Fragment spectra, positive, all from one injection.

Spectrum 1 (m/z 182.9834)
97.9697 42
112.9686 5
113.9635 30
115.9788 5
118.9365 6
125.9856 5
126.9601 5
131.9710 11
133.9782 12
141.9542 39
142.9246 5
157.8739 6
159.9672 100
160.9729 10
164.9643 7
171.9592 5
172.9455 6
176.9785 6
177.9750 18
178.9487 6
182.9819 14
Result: Likely inorganic or metal-containing ion. tR 16 s.

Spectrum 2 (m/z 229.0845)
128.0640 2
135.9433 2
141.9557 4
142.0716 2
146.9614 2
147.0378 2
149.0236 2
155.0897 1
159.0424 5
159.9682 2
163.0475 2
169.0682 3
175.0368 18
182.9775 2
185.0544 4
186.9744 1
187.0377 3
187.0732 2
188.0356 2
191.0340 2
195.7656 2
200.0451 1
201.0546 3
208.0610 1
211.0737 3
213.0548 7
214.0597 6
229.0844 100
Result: Best ion formula, uncertain: C14H13O3+. tR 17 s.

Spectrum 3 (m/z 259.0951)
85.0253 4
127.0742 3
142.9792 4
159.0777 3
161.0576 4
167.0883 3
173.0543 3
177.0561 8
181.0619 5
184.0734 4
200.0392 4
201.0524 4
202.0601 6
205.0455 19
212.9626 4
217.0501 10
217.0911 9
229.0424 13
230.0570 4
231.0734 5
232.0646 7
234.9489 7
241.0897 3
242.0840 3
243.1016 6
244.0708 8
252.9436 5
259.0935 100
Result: Ion formula C15H15O4+; adduct and structure open. This scan alone may not settle the call. tR 17 s.

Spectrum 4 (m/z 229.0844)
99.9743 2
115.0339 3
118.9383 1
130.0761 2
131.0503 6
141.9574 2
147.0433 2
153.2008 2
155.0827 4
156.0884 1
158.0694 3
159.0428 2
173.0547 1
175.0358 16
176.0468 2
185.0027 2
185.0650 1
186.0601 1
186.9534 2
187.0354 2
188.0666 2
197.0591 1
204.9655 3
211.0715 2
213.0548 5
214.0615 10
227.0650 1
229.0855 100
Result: Ion formula C14H13O3+; adduct and structure open. This scan alone may not settle the call. tR 18 s.

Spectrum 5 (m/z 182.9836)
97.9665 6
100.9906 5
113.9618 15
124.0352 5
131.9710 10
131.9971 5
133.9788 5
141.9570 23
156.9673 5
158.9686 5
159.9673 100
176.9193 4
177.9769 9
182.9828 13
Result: Likely inorganic or metal-containing ion. tR 18 s.

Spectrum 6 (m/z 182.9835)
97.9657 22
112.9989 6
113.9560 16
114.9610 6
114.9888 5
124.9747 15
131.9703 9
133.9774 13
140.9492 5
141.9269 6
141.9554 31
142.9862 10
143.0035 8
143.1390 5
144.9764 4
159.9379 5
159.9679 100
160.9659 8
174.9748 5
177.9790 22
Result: Likely inorganic or metal-containing ion. This scan alone may not settle the call. tR 19 s.

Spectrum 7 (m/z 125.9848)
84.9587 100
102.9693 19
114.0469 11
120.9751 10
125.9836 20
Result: Reads as calcium adduct ion (CaC3H4NO2+). tR 20 s.

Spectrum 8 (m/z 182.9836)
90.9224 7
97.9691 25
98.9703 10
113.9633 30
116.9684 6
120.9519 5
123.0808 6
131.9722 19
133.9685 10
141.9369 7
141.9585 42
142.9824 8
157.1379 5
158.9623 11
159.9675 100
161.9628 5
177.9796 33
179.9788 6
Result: Likely inorganic or metal-containing ion. tR 21 s.

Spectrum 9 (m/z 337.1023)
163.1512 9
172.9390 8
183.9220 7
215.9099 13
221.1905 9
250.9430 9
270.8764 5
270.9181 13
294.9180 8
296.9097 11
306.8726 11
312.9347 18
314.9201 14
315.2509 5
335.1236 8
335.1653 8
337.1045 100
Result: Best ion formula, uncertain: C16H21N2O2S2+. This scan alone may not settle the call. tR 23 s.

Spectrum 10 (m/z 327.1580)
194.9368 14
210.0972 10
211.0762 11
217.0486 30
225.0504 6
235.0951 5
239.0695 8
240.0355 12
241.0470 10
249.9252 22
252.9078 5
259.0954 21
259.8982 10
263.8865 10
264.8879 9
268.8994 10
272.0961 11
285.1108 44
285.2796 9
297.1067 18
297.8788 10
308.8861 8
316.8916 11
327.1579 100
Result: Ion C20H23O4+, likely [M+H]+ of C20H22O4; structure open. tR 39 s.

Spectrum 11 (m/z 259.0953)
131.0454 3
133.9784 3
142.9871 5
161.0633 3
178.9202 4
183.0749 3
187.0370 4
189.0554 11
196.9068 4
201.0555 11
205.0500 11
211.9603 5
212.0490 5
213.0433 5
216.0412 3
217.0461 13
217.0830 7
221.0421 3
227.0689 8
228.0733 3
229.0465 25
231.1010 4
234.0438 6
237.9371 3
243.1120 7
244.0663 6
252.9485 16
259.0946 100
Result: Ion formula C15H15O4+; adduct and structure open. This scan alone may not settle the call. tR 48 s.

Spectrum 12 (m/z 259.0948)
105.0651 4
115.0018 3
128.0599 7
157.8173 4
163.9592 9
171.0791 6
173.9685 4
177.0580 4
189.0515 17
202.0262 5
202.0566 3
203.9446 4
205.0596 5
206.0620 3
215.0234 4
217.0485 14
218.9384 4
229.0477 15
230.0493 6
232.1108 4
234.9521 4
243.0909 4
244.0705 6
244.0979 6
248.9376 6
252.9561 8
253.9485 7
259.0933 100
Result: Mass differences fit C3H6 to 217.0485. tR 50 s.

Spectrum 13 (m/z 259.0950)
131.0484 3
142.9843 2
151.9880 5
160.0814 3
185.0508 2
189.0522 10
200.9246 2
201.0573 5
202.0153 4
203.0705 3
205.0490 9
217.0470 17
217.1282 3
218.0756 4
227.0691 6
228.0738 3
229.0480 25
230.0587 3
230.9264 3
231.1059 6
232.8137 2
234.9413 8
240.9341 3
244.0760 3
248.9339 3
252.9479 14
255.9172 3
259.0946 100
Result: Best ion formula, uncertain: C15H15O4+. tR 51 s.

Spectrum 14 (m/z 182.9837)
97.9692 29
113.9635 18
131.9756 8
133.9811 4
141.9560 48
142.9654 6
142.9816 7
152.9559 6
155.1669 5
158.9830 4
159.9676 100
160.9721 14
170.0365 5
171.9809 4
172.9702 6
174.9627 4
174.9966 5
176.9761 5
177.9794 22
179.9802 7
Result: Likely inorganic or metal-containing ion. tR 51 s.

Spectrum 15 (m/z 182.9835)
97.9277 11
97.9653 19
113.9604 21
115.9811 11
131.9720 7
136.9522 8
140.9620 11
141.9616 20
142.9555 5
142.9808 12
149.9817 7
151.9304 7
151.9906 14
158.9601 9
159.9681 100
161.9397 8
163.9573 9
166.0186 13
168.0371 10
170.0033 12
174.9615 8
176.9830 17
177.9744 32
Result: Likely inorganic or metal-containing ion. This scan alone may not settle the call. tR 52 s.

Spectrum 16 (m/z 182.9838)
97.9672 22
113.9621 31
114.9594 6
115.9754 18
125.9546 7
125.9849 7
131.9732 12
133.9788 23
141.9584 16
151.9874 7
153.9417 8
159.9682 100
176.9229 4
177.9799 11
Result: Likely inorganic or metal-containing ion. tR 54 s.

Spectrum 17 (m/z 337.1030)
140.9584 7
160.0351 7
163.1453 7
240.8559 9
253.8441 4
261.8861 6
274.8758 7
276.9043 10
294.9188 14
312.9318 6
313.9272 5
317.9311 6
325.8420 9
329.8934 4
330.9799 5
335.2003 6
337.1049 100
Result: Best ion formula, uncertain: C18H18NaO5+. Another ion of the same compound would help confirm this. tR 59 s.

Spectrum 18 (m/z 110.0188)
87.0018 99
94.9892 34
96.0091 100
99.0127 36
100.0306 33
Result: Reads as magnesium adduct ion (MgC2H7O2Na+). This scan alone may not settle the call. tR 69 s.

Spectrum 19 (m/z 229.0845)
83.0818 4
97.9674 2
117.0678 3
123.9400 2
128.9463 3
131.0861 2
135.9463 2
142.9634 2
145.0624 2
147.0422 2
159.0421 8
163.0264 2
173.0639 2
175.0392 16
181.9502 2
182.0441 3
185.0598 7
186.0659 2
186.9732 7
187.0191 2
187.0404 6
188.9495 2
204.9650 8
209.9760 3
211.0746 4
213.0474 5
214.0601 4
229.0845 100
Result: Best ion formula, uncertain: C14H13O3+. tR 72 s.

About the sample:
Sample origin: Citrus sinensis
Acquired on: maXis 4G
Study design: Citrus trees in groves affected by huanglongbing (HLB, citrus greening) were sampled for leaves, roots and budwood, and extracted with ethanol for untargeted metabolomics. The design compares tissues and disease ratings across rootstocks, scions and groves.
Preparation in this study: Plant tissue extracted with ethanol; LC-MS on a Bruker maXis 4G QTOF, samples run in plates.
Genotype: rootstock: Sour Orange
Health: Sick
Material: Leaf
Strain: Parson Brown
Hlb disease rating: 3
Study: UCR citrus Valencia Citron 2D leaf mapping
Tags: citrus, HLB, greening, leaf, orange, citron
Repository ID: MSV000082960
